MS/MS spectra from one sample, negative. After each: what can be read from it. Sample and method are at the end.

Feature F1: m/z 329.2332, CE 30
> 20 %: m/z 59.014 [C2H3O2-]; 87.009 [C3H3O3-]; 143.071 [C7H11O3-]
5–20 %: m/z 97.048; 151.079; 171.940; 234.799; 311.222 [C18H31O4- (loss of H2O)]
Assignment: Best ion formula, uncertain: C18H33O5-. Confidence 0.57. The spectrum may be mixed. Observed at 13.7 min.

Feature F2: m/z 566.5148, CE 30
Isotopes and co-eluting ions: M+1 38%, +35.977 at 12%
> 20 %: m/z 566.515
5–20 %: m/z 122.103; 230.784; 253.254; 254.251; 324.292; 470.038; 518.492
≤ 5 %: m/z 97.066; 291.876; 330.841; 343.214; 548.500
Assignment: Ion formula C35H68NO4-; adduct and structure open. Observed at 13.7 min.

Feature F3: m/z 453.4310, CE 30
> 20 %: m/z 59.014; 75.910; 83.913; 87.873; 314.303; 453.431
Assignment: Best ion formula, uncertain: C29H57O3-. The spectrum may be mixed. Observed at 13.7 min.

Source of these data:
Species: Caenorhabditis elegans
Acquired on: Thermo Orbitrap ID-X Tribrid
Time: day 1 adult
Method: negative mode lipidomics, C18
Medium: NGM plates with OP50, 51 mM NaCl
Material: whole worms (day 1 adults)
Genotype: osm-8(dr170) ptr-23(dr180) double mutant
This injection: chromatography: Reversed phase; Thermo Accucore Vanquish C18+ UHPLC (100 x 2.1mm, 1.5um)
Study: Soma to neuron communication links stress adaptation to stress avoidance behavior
